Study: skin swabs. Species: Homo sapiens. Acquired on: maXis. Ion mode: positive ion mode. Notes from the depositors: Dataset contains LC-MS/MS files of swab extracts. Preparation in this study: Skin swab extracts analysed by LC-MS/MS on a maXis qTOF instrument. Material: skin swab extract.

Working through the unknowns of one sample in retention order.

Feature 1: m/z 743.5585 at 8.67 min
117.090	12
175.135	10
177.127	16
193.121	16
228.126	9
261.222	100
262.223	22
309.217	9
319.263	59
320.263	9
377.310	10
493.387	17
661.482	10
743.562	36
Best ion formula, uncertain: C42H80O8P+. This ion alone may not settle the call.
Annotated peaks: 117.090 C6H13O2+; 177.127 C12H17O+; 193.121 C12H17O2+; 261.222 C18H29O+; 309.217 C15H34O4P+; 319.263 C21H35O2+; 493.387 C30H53O5+; 661.482 C36H70O8P+ (loss of C6H10); 743.562 C42H80O8P+ precursor

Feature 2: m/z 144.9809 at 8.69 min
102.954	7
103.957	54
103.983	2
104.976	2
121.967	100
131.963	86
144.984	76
Reads as inorganic or metal-containing ion.

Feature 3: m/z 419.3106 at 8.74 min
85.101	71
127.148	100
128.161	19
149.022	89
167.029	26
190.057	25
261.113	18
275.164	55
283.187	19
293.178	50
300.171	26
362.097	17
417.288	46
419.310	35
Composition C26H43O4+; not identified further. This scan alone may not settle the call.

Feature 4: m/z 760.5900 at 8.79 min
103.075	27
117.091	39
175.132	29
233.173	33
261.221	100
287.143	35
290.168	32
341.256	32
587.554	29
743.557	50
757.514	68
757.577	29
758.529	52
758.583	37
Tentatively the lipid PC 34:1 (C42H82NO8P, [M+H]+). This scan alone may not settle the call.
Annotated peaks: 103.075 C5H11O2+; 117.091 C6H13O2+; 175.132 C9H19O3+; 233.173 C12H25O4+; 261.221 C18H29O+; 743.557 C42H80O8P+ (loss of NH3)

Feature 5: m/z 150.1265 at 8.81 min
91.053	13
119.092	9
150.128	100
Best ion formula, uncertain: C10H16N+. This scan alone may not settle the call.
Annotated peaks: 91.053 C7H7+ (loss of C3H9N); 150.128 C10H16N+ precursor

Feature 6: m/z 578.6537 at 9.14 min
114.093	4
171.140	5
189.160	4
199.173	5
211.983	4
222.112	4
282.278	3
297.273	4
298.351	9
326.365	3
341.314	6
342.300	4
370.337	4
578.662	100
Best ion formula, uncertain: C40H84N+. This scan alone may not settle the call.

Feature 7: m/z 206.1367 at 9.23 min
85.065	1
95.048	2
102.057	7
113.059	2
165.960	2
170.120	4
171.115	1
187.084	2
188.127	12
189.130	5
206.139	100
[M+H]+ of C9H19NO4; best candidate, uncertain: Dexpanthenol, CC(C)(CO)C(O)C(=O)NCCCO. This scan alone may not settle the call.
Candidates for C9H19NO4 [M+H]+, with the chance of each: Dexpanthenol, CC(C)(CO)C(O)C(=O)NCCCO, p=0.69; none of these, p=0.31
Annotated peaks: 85.065 C5H9O+ (loss of C4H11NO3); 95.048 C6H7O+ (loss of C3H13NO3); 102.057 C4H8NO2+ (loss of C5H12O2); 113.059 C6H9O2+ (loss of C3H11NO2); 188.127 C9H18NO3+ (loss of H2O); 206.139 C9H20NO4+ precursor

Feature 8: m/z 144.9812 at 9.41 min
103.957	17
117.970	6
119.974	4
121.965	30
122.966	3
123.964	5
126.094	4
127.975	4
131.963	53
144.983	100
Reads as inorganic or metal-containing ion.

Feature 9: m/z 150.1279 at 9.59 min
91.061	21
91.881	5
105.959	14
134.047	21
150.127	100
Composition C10H16N+; not identified further. This scan alone may not settle the call.

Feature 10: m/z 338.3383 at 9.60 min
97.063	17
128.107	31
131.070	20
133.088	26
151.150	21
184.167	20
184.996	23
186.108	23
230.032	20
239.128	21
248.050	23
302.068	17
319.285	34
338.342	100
Best ion formula, uncertain: C22H44NO+. This scan alone may not settle the call. Some main peaks are unassigned, so the spectrum may be mixed.

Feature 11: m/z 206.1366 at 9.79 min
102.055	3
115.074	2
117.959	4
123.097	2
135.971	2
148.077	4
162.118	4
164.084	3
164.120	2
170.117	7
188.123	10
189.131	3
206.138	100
Composition C9H20NO4+; not identified further. This scan alone may not settle the call.

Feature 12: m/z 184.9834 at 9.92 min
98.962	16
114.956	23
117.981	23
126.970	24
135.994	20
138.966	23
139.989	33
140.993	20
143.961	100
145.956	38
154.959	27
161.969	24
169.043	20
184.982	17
Reads as inorganic or metal-containing ion. This scan alone may not settle the call.

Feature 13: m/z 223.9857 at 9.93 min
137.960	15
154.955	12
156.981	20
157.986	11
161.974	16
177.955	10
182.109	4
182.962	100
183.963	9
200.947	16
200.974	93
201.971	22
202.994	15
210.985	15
Reads as inorganic or metal-containing ion. This scan alone may not settle the call.

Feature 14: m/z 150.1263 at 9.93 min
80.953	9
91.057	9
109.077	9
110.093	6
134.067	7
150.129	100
Best ion formula, uncertain: C10H16N+. This scan alone may not settle the call.

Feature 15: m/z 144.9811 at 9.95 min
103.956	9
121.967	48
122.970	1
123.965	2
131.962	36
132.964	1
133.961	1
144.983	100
Reads as inorganic or metal-containing ion.

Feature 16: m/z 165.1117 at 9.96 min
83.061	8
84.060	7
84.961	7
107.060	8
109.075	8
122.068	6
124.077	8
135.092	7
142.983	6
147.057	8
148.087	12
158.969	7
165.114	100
Best ion formula, uncertain: C8H13N4+. This scan alone may not settle the call.

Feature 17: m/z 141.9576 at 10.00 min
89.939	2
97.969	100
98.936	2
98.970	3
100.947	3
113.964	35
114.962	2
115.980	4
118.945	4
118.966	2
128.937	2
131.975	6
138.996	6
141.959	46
Reads as inorganic or metal-containing ion.

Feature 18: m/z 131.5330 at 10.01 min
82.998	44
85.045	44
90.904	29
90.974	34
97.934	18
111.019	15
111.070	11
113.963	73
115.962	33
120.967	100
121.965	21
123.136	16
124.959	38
Reads as inorganic or metal-containing ion. This scan alone may not settle the call.

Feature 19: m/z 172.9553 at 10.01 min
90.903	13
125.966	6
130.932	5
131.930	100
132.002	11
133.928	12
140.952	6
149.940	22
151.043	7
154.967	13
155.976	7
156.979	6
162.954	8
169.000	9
Reads as inorganic or metal-containing ion.
